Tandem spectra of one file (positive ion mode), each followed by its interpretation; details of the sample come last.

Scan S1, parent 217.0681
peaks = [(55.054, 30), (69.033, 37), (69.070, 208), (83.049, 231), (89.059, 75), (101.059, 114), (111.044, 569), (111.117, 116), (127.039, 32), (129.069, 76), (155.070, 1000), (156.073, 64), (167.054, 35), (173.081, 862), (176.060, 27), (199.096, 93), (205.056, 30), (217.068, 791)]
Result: Ion formula C7H14NaO6+; adduct and structure open. This ion alone may not settle the call. It comes off at 1.4 min.

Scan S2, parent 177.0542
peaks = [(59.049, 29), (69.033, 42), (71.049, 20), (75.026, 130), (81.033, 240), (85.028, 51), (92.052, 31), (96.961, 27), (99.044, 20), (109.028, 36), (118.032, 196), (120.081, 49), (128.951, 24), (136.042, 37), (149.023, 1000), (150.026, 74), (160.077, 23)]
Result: [M+H-H2O]+ of C10H10O4; probably Monoethyl phthalate, CCOC(=O)c1ccccc1C(=O)O or a near isomer. It comes off at 1.4 min.
Fragment ions: m/z 69.033 C4H5O+ loss of C6H4O2; m/z 81.033 C5H5O+ loss of C5H4O2; m/z 85.028 C4H5O2+ loss of C6H4O; m/z 149.023 C8H5O3+ loss of C2H4
Possible structures for C10H10O4 [M+H-H2O]+ (probability): Monoethyl phthalate, CCOC(=O)c1ccccc1C(=O)O 18%; not listed 82%

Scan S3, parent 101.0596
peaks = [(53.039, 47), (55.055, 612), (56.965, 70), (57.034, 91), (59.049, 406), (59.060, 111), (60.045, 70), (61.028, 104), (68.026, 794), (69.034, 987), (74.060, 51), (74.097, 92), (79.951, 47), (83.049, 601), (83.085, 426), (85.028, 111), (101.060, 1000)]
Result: Ion formula C5H9O2+; adduct and structure open. A better scan would help confirm this. It comes off at 1.5 min.
Fragment ions: m/z 53.039 C4H5+ loss of CH4O2; m/z 55.055 C4H7+ loss of CH2O2; m/z 57.034 C3H5O+ loss of C2H4O; m/z 59.049 C3H7O+ loss of C2H2O; m/z 61.028 C2H5O2+ loss of C3H4; m/z 69.034 C4H5O+ loss of CH4O; m/z 83.049 C5H7O+ loss of H2O; m/z 85.028 C4H5O2+ loss of CH4; m/z 101.060 precursor

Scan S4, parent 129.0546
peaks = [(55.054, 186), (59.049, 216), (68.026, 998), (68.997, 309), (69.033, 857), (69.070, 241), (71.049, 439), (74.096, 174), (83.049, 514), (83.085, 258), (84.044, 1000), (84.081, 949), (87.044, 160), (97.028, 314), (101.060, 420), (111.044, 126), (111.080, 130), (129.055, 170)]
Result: Losses from the precursor: CO to 101.060, CH4O to 97.028, CH2O2 to 83.049, C2H4O2 to 69.033. By mass alone: 87.044 C4H7O2+, 84.044 C4H6NO+, 69.070 C5H9+, 59.049 C3H7O+, 55.054 C4H7+. It comes off at 1.7 min.

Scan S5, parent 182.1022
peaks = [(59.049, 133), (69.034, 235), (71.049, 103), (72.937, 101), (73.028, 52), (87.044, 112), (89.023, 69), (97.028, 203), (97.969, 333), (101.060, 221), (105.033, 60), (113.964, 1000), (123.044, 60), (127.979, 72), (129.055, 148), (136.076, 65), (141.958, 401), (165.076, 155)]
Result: Ion C6H16NO5+, likely [M+NH4]+ of C6H12O5; structure open. Some main peaks are unassigned, so the spectrum may be mixed. It comes off at 1.6 min.

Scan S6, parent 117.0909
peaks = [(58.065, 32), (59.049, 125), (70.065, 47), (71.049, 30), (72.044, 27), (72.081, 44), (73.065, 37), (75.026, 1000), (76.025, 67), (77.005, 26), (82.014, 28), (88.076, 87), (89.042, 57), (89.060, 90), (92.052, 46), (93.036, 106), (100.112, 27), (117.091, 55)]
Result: Tentative composition C6H13O2+. A better scan would help confirm this. Some main peaks are unassigned, so the spectrum may be mixed. It comes off at 1.6 min.

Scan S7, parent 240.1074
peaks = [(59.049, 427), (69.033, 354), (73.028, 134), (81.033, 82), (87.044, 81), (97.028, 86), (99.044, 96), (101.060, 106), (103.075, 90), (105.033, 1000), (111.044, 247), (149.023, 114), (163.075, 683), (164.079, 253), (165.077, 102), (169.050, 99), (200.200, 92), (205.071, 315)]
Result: Ion C8H18NO7+, likely [M+NH4]+ of C8H14O7; structure open. A better scan would help confirm this. It comes off at 1.6 min.
Fragment ions: m/z 59.049 C3H7O+ loss of C5H11NO6; m/z 69.033 C4H5O+ loss of C4H13NO6; m/z 73.028 C3H5O2+ loss of C5H13NO5; m/z 81.033 C5H5O+ loss of C3H13NO6; m/z 87.044 C4H7O2+ loss of C4H11NO5; m/z 97.028 C5H5O2+ loss of C3H13NO5; m/z 99.044 C5H7O2+ loss of C3H11NO5; m/z 101.060 C5H9O2+ loss of C3H9NO5; m/z 103.075 C5H11O2+ loss of C3H7NO5; m/z 105.033 C7H5O+ loss of CH13NO6; m/z 111.044 C6H7O2+ loss of C2H11NO5; m/z 205.071 C8H13O6+ loss of H2O + NH3

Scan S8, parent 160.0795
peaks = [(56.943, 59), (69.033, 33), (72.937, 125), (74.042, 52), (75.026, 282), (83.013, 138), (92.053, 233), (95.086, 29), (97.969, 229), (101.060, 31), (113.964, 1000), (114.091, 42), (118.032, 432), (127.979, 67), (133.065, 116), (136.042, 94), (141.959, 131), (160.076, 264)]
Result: Tentative composition C7H14NOS+. A better scan would help confirm this. Some main peaks are unassigned, so the spectrum may be mixed. It comes off at 1.6 min.

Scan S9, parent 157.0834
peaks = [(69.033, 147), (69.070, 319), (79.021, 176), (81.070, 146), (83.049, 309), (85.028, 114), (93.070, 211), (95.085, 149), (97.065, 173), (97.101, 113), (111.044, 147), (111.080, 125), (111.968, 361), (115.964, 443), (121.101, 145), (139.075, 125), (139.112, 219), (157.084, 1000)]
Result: Tentative composition C6H14NaO3+. It comes off at 1.7 min.

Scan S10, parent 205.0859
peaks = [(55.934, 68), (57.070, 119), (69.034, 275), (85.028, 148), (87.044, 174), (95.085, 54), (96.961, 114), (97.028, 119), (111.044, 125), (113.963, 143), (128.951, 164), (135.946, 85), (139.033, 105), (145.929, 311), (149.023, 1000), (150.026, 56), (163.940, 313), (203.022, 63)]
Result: Tentative composition C12H13O3+. It comes off at 1.7 min.
Fragment ions: m/z 57.070 C4H9+ loss of C8H4O3; m/z 69.034 C4H5O+ loss of C8H8O2; m/z 85.028 C4H5O2+ loss of C8H8O; m/z 87.044 C4H7O2+ loss of C8H6O; m/z 97.028 C5H5O2+ loss of C7H8O; m/z 111.044 C6H7O2+ loss of C6H6O; m/z 149.023 C8H5O3+ loss of C4H8

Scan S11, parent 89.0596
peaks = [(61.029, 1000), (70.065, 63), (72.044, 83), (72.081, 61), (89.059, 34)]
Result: [M+H]+ of C4H8O2; best candidate, uncertain: Ethyl acetate, CCOC(C)=O. It comes off at 1.5 min.
Fragment ions: m/z 61.029 C2H5O2+ loss of C2H4; m/z 89.059 precursor
Possible structures for C4H8O2 [M+H]+ (probability): Ethyl acetate, CCOC(C)=O 70%; not listed 30%

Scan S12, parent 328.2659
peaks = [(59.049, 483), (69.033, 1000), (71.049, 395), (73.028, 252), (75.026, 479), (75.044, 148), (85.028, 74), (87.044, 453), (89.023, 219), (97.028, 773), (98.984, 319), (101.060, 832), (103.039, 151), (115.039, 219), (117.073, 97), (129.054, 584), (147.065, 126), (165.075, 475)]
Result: By mass alone: 115.039 C5H7O3+, 103.039 C4H7O3+, 89.023 C3H5O3+, 87.044 C4H7O2+, 85.028 C4H5O2+, 75.044 C3H7O2+, 73.028 C3H5O2+, 59.049 C3H7O+. It comes off at 1.6 min.

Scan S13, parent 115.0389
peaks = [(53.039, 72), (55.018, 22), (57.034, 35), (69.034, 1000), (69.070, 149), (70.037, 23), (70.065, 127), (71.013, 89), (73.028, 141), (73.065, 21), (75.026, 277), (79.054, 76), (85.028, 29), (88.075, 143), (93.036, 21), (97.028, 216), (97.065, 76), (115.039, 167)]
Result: Losses from the precursor: H2O to 97.028, C2H2O to 73.028, CH2O2 to 69.034. By mass alone: 97.028 C5H5O2+, 73.028 C3H5O2+, 71.013 C3H3O2+, 53.039 C4H5+. It comes off at 1.5 min.

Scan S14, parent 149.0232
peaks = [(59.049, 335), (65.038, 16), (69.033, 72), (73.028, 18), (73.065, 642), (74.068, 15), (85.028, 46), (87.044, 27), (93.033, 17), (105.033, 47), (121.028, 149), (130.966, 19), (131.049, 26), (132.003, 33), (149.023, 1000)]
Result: Ion formula C8H5O3+; adduct and structure open. A better scan would help confirm this. It comes off at 1.6 min.

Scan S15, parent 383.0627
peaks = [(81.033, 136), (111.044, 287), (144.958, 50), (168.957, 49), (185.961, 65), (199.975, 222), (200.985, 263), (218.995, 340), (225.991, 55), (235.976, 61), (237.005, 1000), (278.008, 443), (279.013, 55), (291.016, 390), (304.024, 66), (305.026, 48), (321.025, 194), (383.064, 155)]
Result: Reads as iron adduct ion (FeC12H23O10+). It comes off at 1.6 min.

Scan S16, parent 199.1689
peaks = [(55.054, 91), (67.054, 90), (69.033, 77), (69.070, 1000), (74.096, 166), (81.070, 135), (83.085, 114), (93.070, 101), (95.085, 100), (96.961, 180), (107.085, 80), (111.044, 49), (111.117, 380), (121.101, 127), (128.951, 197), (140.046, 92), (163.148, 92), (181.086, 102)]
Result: Ion C12H23O2+, likely [M+H]+ of C12H22O2; structure open. It comes off at 1.6 min.
Fragment ions: m/z 55.054 C4H7+ loss of C8H16O2; m/z 67.054 C5H7+ loss of C7H16O2; m/z 69.033 C4H5O+ loss of C8H18O; m/z 69.070 C5H9+ loss of C7H14O2; m/z 81.070 C6H9+ loss of C6H14O2; m/z 83.085 C6H11+ loss of C6H12O2; m/z 93.070 C7H9+ loss of C5H14O2; m/z 95.085 C7H11+ loss of C5H12O2; m/z 107.085 C8H11+ loss of C4H12O2; m/z 111.117 C8H15+ loss of C4H8O2; m/z 121.101 C9H13+ loss of C3H10O2; m/z 163.148 C12H19+ loss of 2 H2O

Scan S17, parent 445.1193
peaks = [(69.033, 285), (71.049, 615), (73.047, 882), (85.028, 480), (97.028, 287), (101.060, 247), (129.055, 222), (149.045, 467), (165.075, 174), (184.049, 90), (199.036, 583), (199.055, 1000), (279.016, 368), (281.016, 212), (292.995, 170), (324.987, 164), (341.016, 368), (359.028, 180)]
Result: By mass alone: 129.055 C6H9O3+, 85.028 C4H5O2+. It comes off at 1.6 min.

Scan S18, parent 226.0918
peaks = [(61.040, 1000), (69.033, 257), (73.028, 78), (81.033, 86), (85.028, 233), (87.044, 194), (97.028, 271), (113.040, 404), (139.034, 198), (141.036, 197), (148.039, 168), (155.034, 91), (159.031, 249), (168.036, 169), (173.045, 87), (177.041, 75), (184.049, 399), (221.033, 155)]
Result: Ion formula C7H16NO7+; adduct and structure open. A better scan would help confirm this. Some main peaks are unassigned, so the spectrum may be mixed. It comes off at 1.5 min.

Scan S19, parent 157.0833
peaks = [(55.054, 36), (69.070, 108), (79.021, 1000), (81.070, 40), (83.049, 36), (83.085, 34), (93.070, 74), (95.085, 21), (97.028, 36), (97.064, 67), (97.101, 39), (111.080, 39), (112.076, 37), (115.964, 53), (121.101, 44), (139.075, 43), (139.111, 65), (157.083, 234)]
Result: Tentative composition C6H14NaO3+. A better scan would help confirm this. Some main peaks are unassigned, so the spectrum may be mixed. It comes off at 1.5 min.

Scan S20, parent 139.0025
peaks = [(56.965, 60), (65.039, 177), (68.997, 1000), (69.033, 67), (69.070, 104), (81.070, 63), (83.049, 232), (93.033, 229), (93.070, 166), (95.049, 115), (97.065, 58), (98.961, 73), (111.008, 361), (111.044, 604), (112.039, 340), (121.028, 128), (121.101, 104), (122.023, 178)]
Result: Ion formula C6H3O4+; adduct and structure open. Some main peaks are unassigned, so the spectrum may be mixed. It comes off at 1.7 min.

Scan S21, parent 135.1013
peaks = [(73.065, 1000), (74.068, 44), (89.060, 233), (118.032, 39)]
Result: [M+H]+ of C6H14O3, probably 2-(2-Ethoxyethoxy)ethanol, CCOCCOCCO. It comes off at 1.6 min.
Fragment ions: m/z 73.065 C4H9O+ (*CCOCC); m/z 89.060 C4H9O2+ loss of C2H6O
Possible structures for C6H14O3 [M+H]+ (probability): 2-(2-Ethoxyethoxy)ethanol, CCOCCOCCO 80%; not listed 20%

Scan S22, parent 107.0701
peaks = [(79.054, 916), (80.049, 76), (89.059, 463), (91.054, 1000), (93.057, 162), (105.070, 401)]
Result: Ion formula C4H11O3+; adduct and structure open. Some main peaks are unassigned, so the spectrum may be mixed. It comes off at 1.5 min.

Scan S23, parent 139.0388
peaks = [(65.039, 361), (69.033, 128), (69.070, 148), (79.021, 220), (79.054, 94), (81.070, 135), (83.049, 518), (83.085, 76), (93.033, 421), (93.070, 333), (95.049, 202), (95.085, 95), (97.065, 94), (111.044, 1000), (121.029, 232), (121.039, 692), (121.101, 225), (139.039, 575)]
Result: [M+H]+ of C7H6O3; best candidate, uncertain: 3,4-Dihydroxybenzaldehyde, O=Cc1ccc(O)c(O)c1. It comes off at 1.4 min.
Fragment ions: m/z 65.039 C5H5+ loss of C2H2O3; m/z 69.033 C4H5O+ loss of C3H2O2; m/z 83.049 C5H7O+ loss of C2O2; m/z 93.033 C6H5O+ loss of CH2O2; m/z 95.049 C6H7O+ loss of CO2; m/z 111.044 C6H7O2+ loss of CO; m/z 121.029 C7H5O2+ loss of H2O; m/z 139.039 precursor
Possible structures for C7H6O3 [M+H]+ (probability): 3,4-Dihydroxybenzaldehyde, O=Cc1ccc(O)c(O)c1 57%; 2,3-Dihydroxybenzaldehyde, O=Cc1cccc(O)c1O 6%; 2,5-Dihydroxybenzaldehyde, O=Cc1cc(O)ccc1O 4%; not listed 33%

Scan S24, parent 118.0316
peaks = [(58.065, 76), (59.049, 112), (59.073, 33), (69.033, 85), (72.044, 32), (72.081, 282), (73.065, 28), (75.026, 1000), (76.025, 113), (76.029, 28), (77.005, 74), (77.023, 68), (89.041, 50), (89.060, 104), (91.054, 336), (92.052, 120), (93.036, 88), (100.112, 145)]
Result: Reads as aluminium adduct ion (AlC2H7N2O2+). It comes off at 1.4 min.

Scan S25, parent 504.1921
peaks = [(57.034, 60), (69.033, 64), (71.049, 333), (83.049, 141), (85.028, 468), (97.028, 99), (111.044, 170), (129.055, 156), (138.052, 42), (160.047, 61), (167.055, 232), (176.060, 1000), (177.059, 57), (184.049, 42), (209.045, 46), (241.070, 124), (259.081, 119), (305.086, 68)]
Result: Ion C18H34NO15+, likely [M+NH4]+ of C18H30O15; structure open. It comes off at 1.4 min.
Fragment ions: m/z 57.034 C3H5O+; m/z 69.033 C4H5O+; m/z 71.049 C4H7O+; m/z 83.049 C5H7O+; m/z 85.028 C4H5O2+; m/z 97.028 C5H5O2+; m/z 111.044 C6H7O2+; m/z 129.055 C6H9O3+; m/z 167.055 C5H11O6+; m/z 209.045 C10H9O5+; m/z 241.070 C11H13O6+; m/z 259.081 C11H15O7+

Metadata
Listed for the study as a whole: Aspergillaceae sp., Meruliaceae sp.
Mass spectrometer: Q Exactive Plus
Preparation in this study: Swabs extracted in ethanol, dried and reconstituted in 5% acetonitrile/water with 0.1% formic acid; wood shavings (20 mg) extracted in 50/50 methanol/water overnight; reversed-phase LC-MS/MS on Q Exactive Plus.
Extract: 50/50 methanol/water
Material: unwetted wood shavings
Data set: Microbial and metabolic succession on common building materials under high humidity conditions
Keywords: metabolomics, built environment, wood
